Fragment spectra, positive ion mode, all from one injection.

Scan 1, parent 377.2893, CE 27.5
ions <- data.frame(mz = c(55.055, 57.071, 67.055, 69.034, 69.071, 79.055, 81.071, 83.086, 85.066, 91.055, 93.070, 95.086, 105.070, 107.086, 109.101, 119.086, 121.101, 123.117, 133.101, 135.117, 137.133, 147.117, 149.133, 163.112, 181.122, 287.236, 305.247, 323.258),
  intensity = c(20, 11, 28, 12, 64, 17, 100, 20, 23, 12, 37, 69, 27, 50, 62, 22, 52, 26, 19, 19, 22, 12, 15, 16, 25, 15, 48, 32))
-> C20H41O6+; most likely C20H40O6 as [M+H]+. No structure assigned.
Assigned peaks: 55.055: C4H7+ | 57.071: C4H9+ | 67.055: C5H7+ | 69.034: C4H5O+ | 69.071: C5H9+ | 79.055: C6H7+ | 81.071: C6H9+ | 83.086: C6H11+ | 85.066: C5H9O+ | 91.055: C7H7+ | 93.070: C7H9+ | 95.086: C7H11+ | 105.070: C8H9+ | 107.086: C8H11+ | 109.101: C8H13+ | 119.086: C9H11+ | 121.101: C9H13+ | 123.117: C9H15+ | 133.101: C10H13+ | 135.117: C10H15+ | 137.133: C10H17+ | 147.117: C11H15+ | 149.133: C11H17+ | 163.112: C11H15O+ | 181.122: C11H17O2+ | 305.247: C20H33O2+ (loss of H8O4) | 323.258: C20H35O3+ (loss of 3 H2O)

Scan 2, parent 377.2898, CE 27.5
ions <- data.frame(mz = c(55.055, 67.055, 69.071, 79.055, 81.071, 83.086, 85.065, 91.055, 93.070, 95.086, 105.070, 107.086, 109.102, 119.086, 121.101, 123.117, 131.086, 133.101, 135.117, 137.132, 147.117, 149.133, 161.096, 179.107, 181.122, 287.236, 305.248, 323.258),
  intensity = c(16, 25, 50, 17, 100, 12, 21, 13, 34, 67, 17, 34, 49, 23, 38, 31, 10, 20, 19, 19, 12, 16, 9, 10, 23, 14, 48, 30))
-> C20H41O6+; most likely C20H40O6 as [M+H]+. No structure assigned.
Assigned peaks: 55.055: C4H7+ | 67.055: C5H7+ | 69.071: C5H9+ | 79.055: C6H7+ | 81.071: C6H9+ | 83.086: C6H11+ | 85.065: C5H9O+ | 91.055: C7H7+ | 93.070: C7H9+ | 95.086: C7H11+ | 105.070: C8H9+ | 107.086: C8H11+ | 109.102: C8H13+ | 119.086: C9H11+ | 121.101: C9H13+ | 123.117: C9H15+ | 131.086: C10H11+ | 133.101: C10H13+ | 135.117: C10H15+ | 137.132: C10H17+ | 147.117: C11H15+ | 149.133: C11H17+ | 161.096: C11H13O+ | 179.107: C11H15O2+ | 181.122: C11H17O2+ | 305.248: C20H33O2+ (loss of H8O4) | 323.258: C20H35O3+ (loss of 3 H2O)

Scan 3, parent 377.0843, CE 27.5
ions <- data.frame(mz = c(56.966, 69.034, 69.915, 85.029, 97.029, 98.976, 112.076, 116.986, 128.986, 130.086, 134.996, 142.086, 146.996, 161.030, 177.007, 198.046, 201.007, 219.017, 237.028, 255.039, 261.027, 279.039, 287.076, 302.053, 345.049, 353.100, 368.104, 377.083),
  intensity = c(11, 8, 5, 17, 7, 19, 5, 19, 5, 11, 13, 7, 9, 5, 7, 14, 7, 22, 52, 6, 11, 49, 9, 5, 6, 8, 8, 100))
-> Fragments with one fitting formula: 142.086 C7H12NO2+, 130.086 C6H12NO2+, 112.076 C6H10NO+, 97.029 C5H5O2+, 85.029 C4H5O2+. No confident formula. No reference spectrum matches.

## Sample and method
Source given for the study: Lespedeza thunbergii subsp. Formosa
Acquired on: Q Exactive
Study: Reference metabolome of Lespedeza thunbergii subsp. Formosa, several tissues, redundant spectra removed
